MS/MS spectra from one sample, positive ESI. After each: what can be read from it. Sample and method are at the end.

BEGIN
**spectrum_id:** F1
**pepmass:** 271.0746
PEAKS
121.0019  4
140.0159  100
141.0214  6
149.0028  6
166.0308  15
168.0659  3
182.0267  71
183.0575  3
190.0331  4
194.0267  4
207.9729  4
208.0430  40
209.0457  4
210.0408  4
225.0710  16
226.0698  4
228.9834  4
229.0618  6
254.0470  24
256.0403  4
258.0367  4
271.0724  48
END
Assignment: Likely 3-(Cystein-S-yl)paracetamol, CC(=O)Nc1ccc(O)c(SCC(N)C(=O)O)c1 (C11H14N2O4S, [M+H]+). Likely class: Carboxylic acids and derivatives. It comes off at 1.4 min.
Peak formulas, by exact mass: 140.0159 C6H6NOS+; 166.0308 C8H8NOS+; 182.0267 C8H8NO2S+; 194.0267 C9H8NO2S+; 208.0430 C10H10NO2S+; 254.0470 C11H12NO4S+; 271.0724 precursor
Chance of each structure for C11H14N2O4S [M+H]+: 74% 3-(Cystein-S-yl)paracetamol, CC(=O)Nc1ccc(O)c(SCC(N)C(=O)O)c1; 26% not listed

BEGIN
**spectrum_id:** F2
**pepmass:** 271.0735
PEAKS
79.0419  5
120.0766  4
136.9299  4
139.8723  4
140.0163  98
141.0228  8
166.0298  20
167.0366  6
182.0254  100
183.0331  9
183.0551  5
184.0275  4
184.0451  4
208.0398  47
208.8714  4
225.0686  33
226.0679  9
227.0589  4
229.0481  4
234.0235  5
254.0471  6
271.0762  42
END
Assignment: Ion formula probably C11H15N2O4S+. A better scan would help confirm this. It comes off at 1.4 min.
Peak formulas, by exact mass: 140.0163 C6H6NOS+; 167.0366 C5H11O4S+; 183.0551 C11H7N2O+; 225.0686 C10H13N2O2S+; 254.0471 C11H12NO4S+; 271.0762 precursor
Chance of each structure for C11H14N2O4S [M+H]+: 11% 3-(Cystein-S-yl)paracetamol, CC(=O)Nc1ccc(O)c(SCC(N)C(=O)O)c1; 89% not listed

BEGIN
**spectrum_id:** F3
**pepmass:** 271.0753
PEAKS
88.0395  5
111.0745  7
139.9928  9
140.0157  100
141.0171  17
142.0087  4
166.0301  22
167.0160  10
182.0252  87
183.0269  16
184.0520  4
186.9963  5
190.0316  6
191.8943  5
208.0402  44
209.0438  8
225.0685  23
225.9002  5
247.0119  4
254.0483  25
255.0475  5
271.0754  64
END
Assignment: Likely 3-(Cystein-S-yl)paracetamol, CC(=O)Nc1ccc(O)c(SCC(N)C(=O)O)c1 (C11H14N2O4S, [M+H]+). Likely class: Carboxylic acids and derivatives. It comes off at 1.4 min.
Peak formulas, by exact mass: 88.0395 C3H6NO2+; 140.0157 C6H6NOS+; 167.0160 C8H7O2S+; 190.0316 C10H8NOS+; 225.0685 C10H13N2O2S+; 254.0483 C11H12NO4S+; 271.0754 precursor
Chance of each structure for C11H14N2O4S [M+H]+: 75% 3-(Cystein-S-yl)paracetamol, CC(=O)Nc1ccc(O)c(SCC(N)C(=O)O)c1; 25% not listed

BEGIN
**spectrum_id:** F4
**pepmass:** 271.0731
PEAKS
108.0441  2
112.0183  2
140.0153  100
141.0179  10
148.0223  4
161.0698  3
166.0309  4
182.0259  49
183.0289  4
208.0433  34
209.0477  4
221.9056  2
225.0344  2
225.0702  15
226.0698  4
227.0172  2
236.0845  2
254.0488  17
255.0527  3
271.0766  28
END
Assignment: Likely 3-(Cystein-S-yl)paracetamol, CC(=O)Nc1ccc(O)c(SCC(N)C(=O)O)c1 (C11H14N2O4S, [M+H]+). It comes off at 1.6 min.
Peak formulas, by exact mass: 140.0153 C6H6NOS+; 166.0309 C8H8NOS+; 182.0259 C8H8NO2S+; 208.0433 C10H10NO2S+; 254.0488 C11H12NO4S+; 271.0766 precursor
Chance of each structure for C11H14N2O4S [M+H]+: 75% 3-(Cystein-S-yl)paracetamol, CC(=O)Nc1ccc(O)c(SCC(N)C(=O)O)c1; 25% not listed

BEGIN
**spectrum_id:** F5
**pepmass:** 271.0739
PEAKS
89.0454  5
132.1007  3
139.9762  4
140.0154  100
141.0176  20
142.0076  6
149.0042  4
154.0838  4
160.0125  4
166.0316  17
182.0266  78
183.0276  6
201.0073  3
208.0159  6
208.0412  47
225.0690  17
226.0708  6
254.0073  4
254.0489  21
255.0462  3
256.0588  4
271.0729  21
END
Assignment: Likely 3-(Cystein-S-yl)paracetamol, CC(=O)Nc1ccc(O)c(SCC(N)C(=O)O)c1 (C11H14N2O4S, [M+H]+). Likely class: Carboxylic acids and derivatives. It comes off at 1.7 min.
Peak formulas, by exact mass: 140.0154 C6H6NOS+; 166.0316 C8H8NOS+; 182.0266 C8H8NO2S+; 208.0412 C10H10NO2S+; 225.0690 C10H13N2O2S+; 254.0489 C11H12NO4S+; 271.0729 precursor
Chance of each structure for C11H14N2O4S [M+H]+: 75% 3-(Cystein-S-yl)paracetamol, CC(=O)Nc1ccc(O)c(SCC(N)C(=O)O)c1; 25% not listed

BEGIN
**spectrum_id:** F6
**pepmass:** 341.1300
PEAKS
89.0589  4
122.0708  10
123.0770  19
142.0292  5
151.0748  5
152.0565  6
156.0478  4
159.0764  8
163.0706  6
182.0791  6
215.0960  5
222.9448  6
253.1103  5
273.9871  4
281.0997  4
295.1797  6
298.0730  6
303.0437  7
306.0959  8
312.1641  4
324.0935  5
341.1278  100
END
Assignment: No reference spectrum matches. No formula scored well. Low-mass fragments fit 122.0708 C6H8N3+, 89.0589 C4H9O2+. Commonly read as 89.0589 (polyethylene glycol unit), though other structures fit. It comes off at 1.7 min.

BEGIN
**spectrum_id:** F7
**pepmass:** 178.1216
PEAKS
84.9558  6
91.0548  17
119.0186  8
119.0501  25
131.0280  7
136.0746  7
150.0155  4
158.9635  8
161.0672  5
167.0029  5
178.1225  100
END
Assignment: Ion formula probably C11H16NO+. It comes off at 1.8 min.

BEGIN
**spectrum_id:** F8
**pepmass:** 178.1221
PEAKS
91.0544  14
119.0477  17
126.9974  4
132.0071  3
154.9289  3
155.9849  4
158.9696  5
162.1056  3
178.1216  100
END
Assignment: The ion is C11H16NO+. A better scan would help confirm this. It comes off at 1.9 min.

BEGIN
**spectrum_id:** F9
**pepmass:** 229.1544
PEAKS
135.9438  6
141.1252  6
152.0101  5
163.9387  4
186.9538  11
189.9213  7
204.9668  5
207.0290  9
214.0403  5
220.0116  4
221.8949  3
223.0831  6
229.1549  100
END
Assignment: The ion is C11H21N2O3+. A better scan would help confirm this. It comes off at 2.0 min.

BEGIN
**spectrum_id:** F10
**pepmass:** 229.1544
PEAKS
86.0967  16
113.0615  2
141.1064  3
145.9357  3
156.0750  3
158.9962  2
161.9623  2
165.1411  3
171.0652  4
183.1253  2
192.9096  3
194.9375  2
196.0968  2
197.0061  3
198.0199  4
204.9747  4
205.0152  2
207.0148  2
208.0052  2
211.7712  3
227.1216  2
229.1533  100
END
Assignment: The ion is C11H21N2O3+. A better scan would help confirm this. It comes off at 2.0 min.

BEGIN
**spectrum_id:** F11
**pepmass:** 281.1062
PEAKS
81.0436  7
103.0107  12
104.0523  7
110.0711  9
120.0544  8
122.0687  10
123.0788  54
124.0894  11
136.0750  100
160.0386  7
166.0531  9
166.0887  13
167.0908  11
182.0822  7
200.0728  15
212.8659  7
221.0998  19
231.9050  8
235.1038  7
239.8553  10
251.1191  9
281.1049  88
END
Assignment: Ion C12H17N4O2S+, likely [M+H]+ of C12H16N4O2S; structure open. It comes off at 2.0 min.
Peak formulas, by exact mass: 81.0436 C4H5N2+; 104.0523 C4H10NS+; 110.0711 C5H8N3+; 123.0788 C6H9N3+•; 136.0750 C8H10NO+; 160.0386 C9H6NO2+; 200.0728 C9H14NO2S+; 281.1049 precursor
Chance of each structure for C12H16N4O2S [M+H]+: 38% Cc1ncc(Cn2c(C)c(CCO)sc2=O)c(N)n1; 62% not listed

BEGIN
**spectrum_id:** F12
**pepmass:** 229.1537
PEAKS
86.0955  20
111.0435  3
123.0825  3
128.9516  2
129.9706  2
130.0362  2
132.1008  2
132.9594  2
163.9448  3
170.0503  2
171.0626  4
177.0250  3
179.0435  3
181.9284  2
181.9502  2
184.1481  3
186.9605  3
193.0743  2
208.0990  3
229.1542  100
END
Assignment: The ion is C11H21N2O3+. A better scan would help confirm this. It comes off at 2.1 min.

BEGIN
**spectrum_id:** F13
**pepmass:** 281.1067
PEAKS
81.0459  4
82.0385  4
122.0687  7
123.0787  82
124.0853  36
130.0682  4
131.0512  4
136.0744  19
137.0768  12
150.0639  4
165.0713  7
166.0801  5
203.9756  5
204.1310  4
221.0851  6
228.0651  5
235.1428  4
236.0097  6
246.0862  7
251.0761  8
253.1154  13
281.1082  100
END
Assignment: Ion formula probably C12H17N4O2S+. It comes off at 2.1 min.
Peak formulas, by exact mass: 123.0787 C6H9N3+•; 130.0682 C6H12NS+; 221.0851 C10H13N4S+; 281.1082 precursor
Chance of each structure for C12H16N4O2S [M+H]+: 38% Cc1ncc(Cn2c(C)c(CCO)sc2=O)c(N)n1; 62% not listed

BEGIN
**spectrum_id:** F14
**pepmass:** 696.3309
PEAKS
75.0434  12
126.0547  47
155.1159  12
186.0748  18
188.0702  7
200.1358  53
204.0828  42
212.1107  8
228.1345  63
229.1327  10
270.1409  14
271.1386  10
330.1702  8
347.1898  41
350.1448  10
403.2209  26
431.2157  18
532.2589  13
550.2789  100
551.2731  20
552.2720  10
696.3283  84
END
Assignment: Ion C28H50N5O15+, likely [M+H]+ of C28H49N5O15; structure open. It comes off at 2.1 min.
Peak formulas, by exact mass: 75.0434 C3H7O2+; 126.0547 C6H8NO2+; 186.0748 C8H12NO4+; 188.0702 C11H10NO2+; 228.1345 C10H18N3O3+; 229.1327 C14H17N2O+; 270.1409 C7H20N5O6+; 347.1898 C14H27N4O6+; 403.2209 C19H33NO8+•; 431.2157 C20H33NO9+•; 550.2789 C20H44N3O14+; 696.3283 precursor
Chance of each structure for C28H49N5O15 [M+H]+: 12% CC(=O)NC1C(NC(=O)CC(N)C(=O)NC(CC(C)C)C(=O)NC(C(=O)O)C(C)OC2OC(C)C(O)C(O)C2O)OC(CO)C(O)C1O (in silico); 88% not listed

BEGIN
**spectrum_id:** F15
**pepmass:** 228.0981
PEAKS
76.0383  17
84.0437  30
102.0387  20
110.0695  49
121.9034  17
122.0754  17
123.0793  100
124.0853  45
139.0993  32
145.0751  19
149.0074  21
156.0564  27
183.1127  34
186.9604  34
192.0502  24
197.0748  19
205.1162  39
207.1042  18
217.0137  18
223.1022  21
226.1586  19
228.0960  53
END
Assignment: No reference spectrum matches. No formula scored well. Low-mass fragments fit 84.0437 C4H6NO+, 76.0383 C2H6NO2+. Commonly read as 84.0437 (glutamate or glutamine fragment), though other structures fit. It comes off at 2.1 min.

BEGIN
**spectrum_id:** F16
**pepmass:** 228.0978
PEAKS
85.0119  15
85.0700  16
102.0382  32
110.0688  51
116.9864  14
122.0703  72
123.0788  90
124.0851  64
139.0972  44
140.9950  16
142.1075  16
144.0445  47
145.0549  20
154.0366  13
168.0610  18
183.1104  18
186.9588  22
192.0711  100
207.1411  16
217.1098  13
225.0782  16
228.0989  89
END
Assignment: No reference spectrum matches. No formula scored well. Low-mass fragments fit 122.0703 C6H8N3+. It comes off at 2.1 min.

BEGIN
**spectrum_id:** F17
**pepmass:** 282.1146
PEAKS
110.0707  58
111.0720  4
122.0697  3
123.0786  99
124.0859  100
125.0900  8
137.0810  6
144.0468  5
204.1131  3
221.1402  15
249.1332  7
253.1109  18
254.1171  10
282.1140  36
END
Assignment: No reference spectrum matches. No formula scored well. Low-mass fragments fit 124.0859 C6H10N3+. It comes off at 2.1 min.

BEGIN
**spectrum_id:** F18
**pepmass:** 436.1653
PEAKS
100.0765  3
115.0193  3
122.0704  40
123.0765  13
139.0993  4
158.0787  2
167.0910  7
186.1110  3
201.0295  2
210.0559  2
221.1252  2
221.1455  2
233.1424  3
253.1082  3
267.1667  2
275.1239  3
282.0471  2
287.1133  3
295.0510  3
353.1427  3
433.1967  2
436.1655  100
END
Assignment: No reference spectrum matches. No formula scored well. Low-mass fragments fit 122.0704 C6H8N3+, 100.0765 C5H10NO+. It comes off at 2.2 min.

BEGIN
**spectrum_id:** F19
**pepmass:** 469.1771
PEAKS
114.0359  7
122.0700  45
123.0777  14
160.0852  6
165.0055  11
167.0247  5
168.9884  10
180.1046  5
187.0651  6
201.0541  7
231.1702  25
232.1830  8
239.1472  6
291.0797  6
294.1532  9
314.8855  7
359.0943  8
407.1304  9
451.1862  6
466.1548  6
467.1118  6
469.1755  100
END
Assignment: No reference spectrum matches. No formula scored well. It comes off at 2.2 min.

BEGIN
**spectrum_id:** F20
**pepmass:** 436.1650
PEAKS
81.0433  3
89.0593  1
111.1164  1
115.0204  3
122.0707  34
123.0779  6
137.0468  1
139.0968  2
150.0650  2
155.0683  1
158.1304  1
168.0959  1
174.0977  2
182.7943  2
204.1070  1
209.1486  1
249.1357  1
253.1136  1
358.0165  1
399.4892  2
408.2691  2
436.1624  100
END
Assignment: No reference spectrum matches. No formula scored well. Low-mass fragments fit 139.0968 C6H11N4+, 122.0707 C6H8N3+. It comes off at 2.2 min.

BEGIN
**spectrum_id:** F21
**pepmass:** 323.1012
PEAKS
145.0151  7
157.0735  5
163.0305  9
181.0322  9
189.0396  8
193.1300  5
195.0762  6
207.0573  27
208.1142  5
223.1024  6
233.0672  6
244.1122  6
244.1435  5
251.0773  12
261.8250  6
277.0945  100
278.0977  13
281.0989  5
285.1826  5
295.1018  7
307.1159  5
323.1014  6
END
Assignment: Likely metal adduct ion. It comes off at 2.2 min.

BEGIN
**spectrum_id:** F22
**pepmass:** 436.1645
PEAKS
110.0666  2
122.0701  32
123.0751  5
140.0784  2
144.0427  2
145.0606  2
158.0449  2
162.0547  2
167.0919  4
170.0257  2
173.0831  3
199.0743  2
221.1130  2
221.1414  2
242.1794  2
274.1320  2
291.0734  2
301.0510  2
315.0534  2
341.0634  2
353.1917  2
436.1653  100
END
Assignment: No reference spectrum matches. Tentative formulas, best first: C19H26N5O5S+ (score 0.12, explains 88%). Low-mass fragments fit 145.0606 C5H9N2O3+. It comes off at 2.2 min.

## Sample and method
Sample origin: Homo sapiens
Acquired on: maXis impact HD
Extract: 90% ethanol-water
Method: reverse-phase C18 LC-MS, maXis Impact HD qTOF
Material: stool (fecal swab)
Study: American Gut Phase 1 - Metabolomics
Tags: human, stool, fecal, metabolome
